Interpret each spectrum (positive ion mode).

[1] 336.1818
**top (60-100%)** 263.0930 [C14H16ClN2O+]
**high (25-60%)** 207.0325 [C10H8ClN2O+],142.1581 [C9H20N+]
**mid (5-25%)** 195.0312 [C9H8ClN2O+],265.0911,264.0954,336.1825 [C18H27ClN3O+ precursor],209.0249,172.0691,197.0255
**low (0-5%)** 208.0336,140.1427,195.0007,143.1607,196.0293,266.0915,180.0223
Assignment: C18H27ClN3O+; most likely C18H26ClN3O as [M+H]+. No structure assigned. Likely class: Quinolines and derivatives. Eluted at 199 s.
Ranked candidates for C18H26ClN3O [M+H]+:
6% CCN(CC)CCCC(C)Nc1ccnc2cc(O)cc(Cl)c12 (in silico)
5% CCN(CC)CCCC(C)Nc1ccnc2c(O)ccc(Cl)c12 (in silico)
5% CCN(CC)CCCC(C)Nc1cc(=O)[nH]c2cc(Cl)ccc12
4% CCN(CC)CCCC(C)Nc1ccnc2cc(Cl)cc(O)c12 (in silico)
80% none of these

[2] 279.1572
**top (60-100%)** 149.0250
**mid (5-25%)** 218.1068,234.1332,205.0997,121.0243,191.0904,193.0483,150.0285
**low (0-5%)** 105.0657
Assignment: C16H23O4+; most likely C16H22O4 as [M+H]+. No structure assigned. Much of the strong signal is not assigned to this ion. Eluted at 222 s.

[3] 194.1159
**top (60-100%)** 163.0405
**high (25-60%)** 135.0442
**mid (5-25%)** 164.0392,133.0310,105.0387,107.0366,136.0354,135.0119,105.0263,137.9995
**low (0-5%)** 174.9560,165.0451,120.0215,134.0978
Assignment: The ion is C11H16NO2+. Much of the strong signal is not assigned to this ion. Eluted at 238 s.

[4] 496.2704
**top (60-100%)** 371.2564 [C24H35O3+]
**mid (5-25%)** 372.2597,126.0209 [C2H8NO3S+],353.2493,208.0645 [C7H14NO4S+],159.1176 [C12H15+],317.2261,496.2709 [C26H42NO6S+ precursor],173.1324 [C13H17+],201.1577,335.2369,225.1263 [C16H17O+],175.1131,161.1347 [C9H21S+],177.1271 [C12H17O+],147.1180 [C11H15+],173.0943 [C12H13O+],185.1369 [C11H21S+]
**low (0-5%)** 211.1508 [C13H23S+],227.1396,209.1337,235.1491,157.1016 [C12H13+],354.2460,161.1025,133.1034,229.1655,189.1276,325.2485,199.1449,215.1404,355.2561,169.0982,371.1531,336.2316,351.2311
Assignment: The ion is C26H42NO6S+. Likely class: Steroids and steroid derivatives. This scan alone may not settle the call. Eluted at 251 s.

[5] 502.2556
**top (60-100%)** 148.0037
**mid (5-25%)** 208.0662,126.0209 [C2H8NO3S+],201.1618,484.2476 [C26H39NNaO4S+],95.0839,464.2925,189.1621,203.1456 [C11H23OS+],339.2871 [C21H39O3+],159.1225,337.2475 [C22H34NaO+],128.0263,133.0982,339.2457,189.1254,211.1428,175.1469,192.0749,177.2134,321.2426,252.1478,500.2067,227.1432,210.1416,215.1814 [C13H27S+],161.0990 [C8H17OS+],340.2564
Assignment: Ion formula probably C26H41NNaO5S+. This ion alone may not settle the call. Eluted at 254 s.

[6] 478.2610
**top (60-100%)** 208.0630 [C7H14NO4S+]
**high (25-60%)** 126.0216 [C2H8NO3S+],199.1462 [C15H19+]
**mid (5-25%)** 145.1010 [C11H13+],211.1484 [C16H19+],209.1347 [C13H21S+],157.1010 [C12H13+],227.1382,252.1877,337.2439,225.1660 [C14H25S+],159.1174 [C12H15+],171.1145,185.1270,253.1530,183.1127,197.1336,175.1119 [C12H15O+],223.1517,177.1270 [C12H17O+],173.1294,131.0853 [C10H11+],335.2207 [C20H31O4+],248.0930,253.1873,335.2430 [C21H35OS+],217.1477,201.1652,319.2234 [C20H31O3+],462.2650,239.1780 [C18H23+],460.2579,143.0853 [C11H11+],243.1733 [C17H23O+],129.0695 [C10H9+],133.0796
Assignment: Ion formula probably C26H40NO5S+. Eluted at 256 s.

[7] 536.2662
**top (60-100%)** 148.0024
**high (25-60%)** 413.2616 [C24H38NaO4+],484.2510,502.2598,337.2519
**mid (5-25%)** 208.0639 [C7H14NO4S+],431.2737 [C24H40NaO5+],485.2555,462.2733,500.2144,230.0435,520.2736,395.2575,338.2526,414.2650,518.2148,463.2653,359.2332,377.2384,503.2520,501.2182,227.1371,519.2231,209.1258,521.2732
**low (0-5%)** 319.2418,213.1689,360.2502,126.0213 [C2H8NO3S+],411.2425 [C19H39O7S+],432.2823,464.2549,185.1300,241.1616,199.1497,396.2683
Assignment: Tentatively CC(CCC(=O)NCCS(=O)(=O)O)C1CCC2C3C(O)CC4CC(O)CCC4(C)C3CC(=O)C12C or a related isomer (C26H43NO7S, [M+Na]+). Eluted at 256 s.

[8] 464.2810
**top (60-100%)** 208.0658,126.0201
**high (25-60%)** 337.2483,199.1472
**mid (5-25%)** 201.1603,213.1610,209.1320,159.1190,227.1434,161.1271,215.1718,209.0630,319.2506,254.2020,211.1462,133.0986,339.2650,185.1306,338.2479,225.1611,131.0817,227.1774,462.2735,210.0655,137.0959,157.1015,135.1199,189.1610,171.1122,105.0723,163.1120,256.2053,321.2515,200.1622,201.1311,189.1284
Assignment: The ion is C26H42NO4S+. Eluted at 256 s.

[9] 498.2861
**top (60-100%)** 208.0636 [C7H14NO4S+]
**high (25-60%)** 126.0234,337.2492 [C24H33O+]
**mid (5-25%)** 213.1622 [C16H21+],462.2630 [C26H40NO4S+],209.0683,338.2472 [C23H32NO+],211.1423,145.1016 [C11H13+],201.1643 [C15H21+],241.2042,227.1405 [C16H19O+],173.1314 [C13H17+],199.1477 [C15H19+],223.1485 [C17H19+],209.1253,159.1151 [C12H15+],463.2725,255.2055,227.1795 [C17H23+],319.2281,185.1357 [C11H21S+]
**low (0-5%)** 147.1161 [C11H15+],149.1337 [C11H17+],255.1759,135.1183,210.0617,231.1736 [C16H23O+],215.1754,123.0833,254.1834,187.1472 [C14H19+],335.2443 [C17H35O6+],157.1085,243.1730 [C17H23O+],161.1314 [C12H17+]
Assignment: Tentatively CC(CCC(=O)NCCS(=O)(=O)O)C1C(O)CC2C3C(O)CC4CC(O)CCC4(C)C3CCC21C or a related isomer (C26H45NO7S, [M+H-H2O]+). Likely class: Steroids and steroid derivatives. Eluted at 260 s.
Ranked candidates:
9% CC(CCC(=O)NCCS(=O)(=O)O)C1C(O)CC2C3C(O)CC4CC(O)CCC4(C)C3CCC21C as [M+H-H2O]+
4% CC(C=CC(=O)NCCS(=O)(=O)O)C1CCC2C3CCC4CC(O)CCC4(C)C3CC(O)C12C as [M+H]+ (in silico)
87% none of these

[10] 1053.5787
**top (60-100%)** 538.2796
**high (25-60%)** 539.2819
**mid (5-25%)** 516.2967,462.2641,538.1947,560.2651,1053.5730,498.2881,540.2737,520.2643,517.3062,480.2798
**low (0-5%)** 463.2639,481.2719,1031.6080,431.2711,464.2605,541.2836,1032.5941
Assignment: The ion is C52H90N2NaO14S2+. Much of the strong signal is not assigned to this ion. Eluted at 262 s.

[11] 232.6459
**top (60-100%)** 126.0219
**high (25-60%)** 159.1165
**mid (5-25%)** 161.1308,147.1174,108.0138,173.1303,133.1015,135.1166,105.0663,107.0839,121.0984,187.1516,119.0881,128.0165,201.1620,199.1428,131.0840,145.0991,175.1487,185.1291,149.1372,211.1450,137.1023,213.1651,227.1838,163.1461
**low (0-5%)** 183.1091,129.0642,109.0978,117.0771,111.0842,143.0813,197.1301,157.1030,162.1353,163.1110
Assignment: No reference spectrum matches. No formula scored well. Eluted at 280 s.

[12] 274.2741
**top (60-100%)** 274.2720 [C16H36NO2+ precursor]
**mid (5-25%)** 256.2629 [C16H34NO+],106.0860 [C4H12NO2+],135.1103
**low (0-5%)** 195.1372,107.0873,145.1014,230.2483 [C14H32NO+],212.2364 [C14H30N+],257.2691,199.0933,243.0242,156.0947,102.0921 [C5H12NO+],193.0816,258.2451,120.0979,135.0827,151.1380,260.9549
Assignment: C16H36NO2+; most likely C16H35NO2 as [M+H]+. No structure assigned. Eluted at 285 s.
Ranked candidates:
10% Palmitic acid, CCCCCCCCCCCCCCCC(=O)O as [M+NH4]+
4% Lauryldiethanolamine, CCCCCCCCCCCCN(CCO)CCO as [M+H]+
86% none of these

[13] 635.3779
**top (60-100%)** 459.3442 [C27H48NaO4+]
**high (25-60%)** 460.3499
**mid (5-25%)** 441.3366,199.0271,217.0314 [C6H10NaO7+],459.2405
**low (0-5%)** 460.2649,598.2565,385.3238,538.2488,163.0003,442.2817,461.2376,594.2839,282.2709,235.1286,426.2093,570.2381,514.2961,505.2419,402.4637,457.3186,223.9921
Assignment: C33H56NaO10+; most likely C33H56O10 as [M+Na]+. No structure assigned. Likely class: Steroids and steroid derivatives. Eluted at 302 s.
Ranked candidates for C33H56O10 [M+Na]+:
17% cholestane-3,7,12,25-tetrol-3-glucuronide, CC(CCCC(C)(C)O)C1CCC2C3C(O)CC4CC(OC5OC(C(=O)O)C(O)C(O)C5O)CCC4(C)C3CC(O)C12C
3% CC(C)CC(CC(C)C1CCC2C3C(O)CC4CC(O)CCC4(C)C3CC(O)C12C)OC1OC(C(=O)O)C(O)C(O)C1O
80% none of these

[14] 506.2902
**top (60-100%)** 148.0025
**high (25-60%)** 488.2753 [C26H43NNaO4S+]
**mid (5-25%)** 150.0048,201.1582,193.1274,489.2847,215.1797 [C16H23+],488.1996
**low (0-5%)** 121.0935,149.0104,284.1015,115.0293,146.1012,108.0743,188.9344
Assignment: C26H45NNaO5S+; most likely C26H45NO5S as [M+Na]+. No structure assigned. This scan alone may not settle the call. Eluted at 320 s.

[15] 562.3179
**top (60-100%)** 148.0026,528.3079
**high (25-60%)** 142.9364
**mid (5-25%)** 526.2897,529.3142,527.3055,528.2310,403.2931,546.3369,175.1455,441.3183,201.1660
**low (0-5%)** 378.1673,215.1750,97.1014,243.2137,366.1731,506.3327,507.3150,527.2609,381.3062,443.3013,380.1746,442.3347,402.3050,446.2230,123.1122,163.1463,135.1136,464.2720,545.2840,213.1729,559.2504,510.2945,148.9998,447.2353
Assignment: The ion is C29H49NNaO6S+. This ion alone may not settle the call. Eluted at 323 s.

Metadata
Source given for the study: animalia
Mass spectrometer: maXis
Preparation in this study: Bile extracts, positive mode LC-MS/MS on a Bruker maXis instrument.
Material: bile
Method: positive mode LC-MS/MS, maXis
Dataset: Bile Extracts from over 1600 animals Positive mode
